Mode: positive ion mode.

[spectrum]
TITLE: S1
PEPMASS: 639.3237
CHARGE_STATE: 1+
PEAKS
[70.0654,14](C4H8N+) [74.0602,9](C3H8NO+) [85.0285,5](C4H5O2+) [86.0964,25](C5H12N+) [101.0707,4]
[116.0705,100](C5H10NO2+) [120.0807,65](C8H10N+) [121.0841,3] [143.0815,3] [185.1288,4]
[187.1440,44](C9H19N2O2+) [200.0913,3] [211.1441,9](C11H19N2O2+) [213.1231,3] [215.1391,24](C10H19N2O3+)
[218.1021,3] [229.1546,67](C11H21N2O3+) [230.1580,3] [236.1129,4] [239.1393,8](C12H19N2O3+)
[251.1387,3] [257.1492,45](C12H21N2O4+) [263.1386,90](C14H19N2O3+) [264.1422,5] [265.1547,3]
[269.1493,8](C13H21N2O4+) [295.1642,6](C15H23N2O4+) [297.1433,3] [301.0695,3] [313.1748,28](C15H25N2O5+)
[331.0814,3] [341.1707,15](C16H25N2O6+) [362.2071,7](C19H28N3O4+) [377.1935,3] [404.2183,11](C21H30N3O5+)
[488.2372,4]
Annotation: Likely formula C30H46N4O11 ([M+H]+, ion C30H47N4O11+). A better scan would help confirm this. RT 2.3 min.
Structure candidates for C30H46N4O11 [M+H]+, most likely first: CC(C)CC(NC(=O)C(NCC(=O)C(O)C(O)C(O)CO)C(C)O)C(=O)NC(Cc1ccccc1)C(=O)N1CCCC1C(=O)O (in silico) 0.15 | none of these 0.85

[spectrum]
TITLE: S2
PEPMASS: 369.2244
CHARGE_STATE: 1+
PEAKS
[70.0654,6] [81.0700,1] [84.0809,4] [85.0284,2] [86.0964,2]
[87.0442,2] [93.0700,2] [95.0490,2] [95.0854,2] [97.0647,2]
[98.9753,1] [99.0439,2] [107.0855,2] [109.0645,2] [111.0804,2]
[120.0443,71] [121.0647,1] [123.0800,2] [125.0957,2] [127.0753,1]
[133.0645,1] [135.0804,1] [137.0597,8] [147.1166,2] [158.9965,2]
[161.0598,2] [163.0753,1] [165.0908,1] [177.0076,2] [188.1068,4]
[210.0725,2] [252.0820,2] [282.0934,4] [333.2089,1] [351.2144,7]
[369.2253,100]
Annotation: Fragments with one fitting formula: 84.0809 C5H10N+, 70.0654 C4H8N+. RT 2.2 min.

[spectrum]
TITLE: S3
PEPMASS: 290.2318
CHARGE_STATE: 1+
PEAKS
[67.0544,4](C5H7+) [71.0494,10](C4H7O+) [81.0699,5](C6H9+) [85.0647,6](C5H9O+) [91.0543,4](C7H7+)
[93.0698,7](C7H9+) [95.0854,4](C7H11+) [99.0440,10](C5H7O2+) [99.0804,6](C6H11O+) [105.0697,5](C8H9+)
[107.0854,7](C8H11+) [109.1012,51](C8H13+) [119.0854,7](C9H11+) [121.1011,6](C9H13+) [123.0804,11](C8H11O+)
[127.0755,7](C7H11O2+) [127.1117,59](C8H15O+) [132.0289,6] [133.1011,20](C10H13+) [134.1043,5]
[135.0804,5](C9H11O+) [135.1166,6](C10H15+) [137.0597,17](C8H9O2+) [149.1326,5](C11H17+) [151.1116,26](C10H15O+)
[161.0958,5] [167.1430,5] [169.1223,8] [173.1320,7](C13H17+) [174.9687,7]
[179.1069,4] [191.1429,14](C13H19O+ (loss of C2H13NO3)) [209.1536,52](C13H21O2+ (loss of C2H11NO2)) [227.1642,100](C13H23O3+ (loss of C2H9NO)) [228.1680,6]
[290.2335,9](C15H32NO4+ (precursor))
Annotation: Likely formula C15H28O4 ([M+NH4]+, ion C15H32NO4+). RT 2.2 min.

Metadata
Source given for the study: environmental samples
MS platform: Q Exactive
Preparation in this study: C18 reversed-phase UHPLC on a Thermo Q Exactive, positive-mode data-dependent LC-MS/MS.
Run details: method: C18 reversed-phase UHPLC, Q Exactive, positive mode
Title: EMP 500 Metabolomics
